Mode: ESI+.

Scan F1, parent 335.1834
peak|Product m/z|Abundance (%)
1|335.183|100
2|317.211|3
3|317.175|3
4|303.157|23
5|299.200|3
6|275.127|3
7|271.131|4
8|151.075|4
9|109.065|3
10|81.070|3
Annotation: Best ion formula, uncertain: C17H28NaO5+. Confidence 0.83. It comes off at 7.1 min.
Peaks: m/z 335.183 precursor | m/z 303.157 C16H24NaO4+ (CH4O lost) | m/z 275.127 C14H20NaO4+ (C3H8O lost) | m/z 151.075 C9H11O2+ | m/z 109.065 C7H9O+ | m/z 81.070 C6H9+

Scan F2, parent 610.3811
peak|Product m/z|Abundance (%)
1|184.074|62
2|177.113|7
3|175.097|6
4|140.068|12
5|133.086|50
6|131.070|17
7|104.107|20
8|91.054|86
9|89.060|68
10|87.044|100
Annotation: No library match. Ranked ion formulas (unconfirmed): C29H56NO12+ 0.61. If C29H56NO12+: assigned ions: 177.113 C8H17O4+, 175.097 C8H15O4+, 133.086 C6H13O3+, 131.070 C6H11O3+, 91.054 C7H7+, 89.060 C4H9O2+, 87.044 C4H7O2+. It comes off at 7.1 min.

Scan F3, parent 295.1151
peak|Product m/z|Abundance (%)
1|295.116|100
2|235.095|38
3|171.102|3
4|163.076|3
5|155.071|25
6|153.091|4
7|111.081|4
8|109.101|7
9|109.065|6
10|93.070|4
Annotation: Best ion formula, uncertain: C13H20NaO6+. Another ion of the same compound would help confirm this. Confidence 0.85. It comes off at 7.1 min.
Peaks: m/z 295.116 precursor | m/z 235.095 C11H16NaO4+ (C2H4O2 lost) | m/z 171.102 C9H15O3+ | m/z 163.076 C10H11O2+ | m/z 155.071 C8H11O3+ | m/z 153.091 C9H13O2+ | m/z 111.081 C7H11O+ | m/z 109.101 C8H13+ | m/z 109.065 C7H9O+ | m/z 93.070 C7H9+

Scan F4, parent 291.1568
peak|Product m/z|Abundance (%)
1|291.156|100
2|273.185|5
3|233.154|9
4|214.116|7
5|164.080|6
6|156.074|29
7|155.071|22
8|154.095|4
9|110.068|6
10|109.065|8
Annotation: Best ion formula, uncertain: C15H24NaO4+. This scan alone may not settle the call. It comes off at 7.1 min.

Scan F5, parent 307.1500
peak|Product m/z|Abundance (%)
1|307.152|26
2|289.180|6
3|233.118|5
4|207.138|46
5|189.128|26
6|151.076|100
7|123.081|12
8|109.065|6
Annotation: Best ion formula, uncertain: C15H24NaO5+. Confidence 0.64. It comes off at 7.1 min.
Peaks: m/z 307.152 precursor | m/z 233.118 C14H17O3+ (CH7NaO2 lost) | m/z 207.138 C13H19O2+ | m/z 189.128 C13H17O+ | m/z 151.076 C9H11O2+ | m/z 123.081 C8H11O+ | m/z 109.065 C7H9O+

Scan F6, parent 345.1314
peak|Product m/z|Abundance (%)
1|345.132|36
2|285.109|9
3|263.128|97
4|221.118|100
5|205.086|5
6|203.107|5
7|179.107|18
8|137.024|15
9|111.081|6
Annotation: Best ion formula, uncertain: C17H22NaO6+. Confidence 0.53. It comes off at 7.1 min.
Peaks: m/z 345.132 precursor | m/z 285.109 C15H18NaO4+ (C2H4O2 lost) | m/z 263.128 C15H19O4+ (C2H3NaO2 lost) | m/z 221.118 C13H17O3+ | m/z 205.086 C12H13O3+ | m/z 203.107 C13H15O2+ | m/z 179.107 C11H15O2+ | m/z 137.024 C7H5O3+ | m/z 111.081 C7H11O+

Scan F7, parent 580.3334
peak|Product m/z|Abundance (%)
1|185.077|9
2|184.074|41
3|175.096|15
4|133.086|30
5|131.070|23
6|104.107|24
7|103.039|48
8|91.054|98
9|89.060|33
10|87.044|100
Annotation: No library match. Formula: undetermined. Small ions: 133.086 C6H13O3+, 131.070 C6H11O3+, 104.107 C5H14NO+, 103.039 C4H7O3+, 91.054 C7H7+, 89.060 C4H9O2+, 87.044 C4H7O2+. Often a marker: 133.086 (polyethylene glycol unit), 104.107 (choline), 91.054 (benzyl or tropylium); isomers are possible. It comes off at 7.2 min.

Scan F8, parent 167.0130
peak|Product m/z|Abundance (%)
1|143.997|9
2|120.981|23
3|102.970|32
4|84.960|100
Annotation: Likely inorganic or metal-containing ion. Confidence 0.80. It comes off at 7.2 min.

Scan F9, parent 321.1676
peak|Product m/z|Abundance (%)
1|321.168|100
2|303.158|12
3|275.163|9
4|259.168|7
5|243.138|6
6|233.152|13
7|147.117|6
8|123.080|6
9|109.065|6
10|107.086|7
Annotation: Best ion formula, uncertain: C16H26NaO5+. Confidence 0.86. It comes off at 7.2 min.
Peaks: m/z 321.168 precursor | m/z 303.158 C16H24NaO4+ (H2O lost) | m/z 275.163 C15H24NaO3+ (CH2O2 lost) | m/z 259.168 C15H24NaO2+ (CH2O3 lost) | m/z 243.138 C16H19O2+ (H7NaO3 lost) | m/z 233.152 C13H22NaO2+ (C3H4O3 lost) | m/z 147.117 C11H15+ | m/z 123.080 C8H11O+ | m/z 109.065 C7H9O+ | m/z 107.086 C8H11+

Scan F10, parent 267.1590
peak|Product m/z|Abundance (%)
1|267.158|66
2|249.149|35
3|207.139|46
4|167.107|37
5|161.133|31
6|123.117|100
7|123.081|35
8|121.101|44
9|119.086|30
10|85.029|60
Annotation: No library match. Formula: undetermined. Mass differences fit H2O to 249.149, C2H4O2 to 207.139, C6H10O4 to 121.101. Small ions: 161.133 C12H17+, 123.117 C9H15+, 123.081 C8H11O+, 121.101 C9H13+, 119.086 C9H11+, 85.029 C4H5O2+. It comes off at 7.2 min.

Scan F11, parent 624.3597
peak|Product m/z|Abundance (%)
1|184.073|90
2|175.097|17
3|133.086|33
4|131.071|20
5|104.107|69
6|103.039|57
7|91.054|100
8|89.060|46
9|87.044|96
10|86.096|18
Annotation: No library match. Formula: undetermined. Small ions: 133.086 C6H13O3+, 131.071 C6H11O3+, 104.107 C5H14NO+, 103.039 C4H7O3+, 91.054 C7H7+, 89.060 C4H9O2+, 87.044 C4H7O2+, 86.096 C5H12N+. Often a marker: 133.086 (polyethylene glycol unit), 104.107 (choline), 91.054 (benzyl or tropylium); isomers are possible. It comes off at 7.2 min.

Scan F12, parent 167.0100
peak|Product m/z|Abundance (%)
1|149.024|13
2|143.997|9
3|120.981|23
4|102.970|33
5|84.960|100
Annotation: Probably not a sample metabolite as such: calcium adduct ion, CaC3H8N2O2Na+. Confidence 0.86. It comes off at 7.3 min.

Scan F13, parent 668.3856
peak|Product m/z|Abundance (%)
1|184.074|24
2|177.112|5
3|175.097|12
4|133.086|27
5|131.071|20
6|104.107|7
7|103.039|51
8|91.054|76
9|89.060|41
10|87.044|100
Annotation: [M+NH4]+ of C31H54O14; best candidate, uncertain: O=C(OCCOCCOCCOCCOCCOCCOCCOCCOCCOCCOCCOCCO)c1ccccc1. Likely class: Benzene and substituted derivatives. This scan alone may not settle the call. Confidence 0.65. It comes off at 7.3 min.
Candidates for C31H54O14 [M+NH4]+, with the chance of each: O=C(OCCOCCOCCOCCOCCOCCOCCOCCOCCOCCOCCOCCO)c1ccccc1 (0.65) | not listed (0.35)
Peaks: m/z 184.074 C9H12O4+• | m/z 177.112 C8H17O4+ | m/z 175.097 C8H15O4+ | m/z 133.086 C6H13O3+ | m/z 131.071 C6H11O3+ | m/z 103.039 C4H7O3+ | m/z 91.054 C7H7+ | m/z 89.060 C4H9O2+ | m/z 87.044 C4H7O2+

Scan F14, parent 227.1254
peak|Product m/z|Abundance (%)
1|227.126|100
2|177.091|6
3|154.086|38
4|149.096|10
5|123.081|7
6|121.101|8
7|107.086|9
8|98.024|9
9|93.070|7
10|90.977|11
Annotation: Best ion formula, uncertain: C10H20NaO4+. This spectrum alone may not be enough to confirm it. It comes off at 7.3 min.

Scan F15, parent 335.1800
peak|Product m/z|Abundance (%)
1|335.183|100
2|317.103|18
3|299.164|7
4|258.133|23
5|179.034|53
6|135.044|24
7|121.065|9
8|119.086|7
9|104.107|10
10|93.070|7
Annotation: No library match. Formula: undetermined. Small ions: 121.065 C8H9O+, 119.086 C9H11+, 104.107 C5H14NO+, 93.070 C7H9+. Often a marker: 104.107 (choline); isomers are possible. It comes off at 7.3 min.

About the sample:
Organism: Pseudo-nitzschia delicatissima
Acquired on: Q-Exactive
Material: culture dissolved organic matter
Extract: unfiltered
Study: Pseudonitzschia Metabolomes
Keywords: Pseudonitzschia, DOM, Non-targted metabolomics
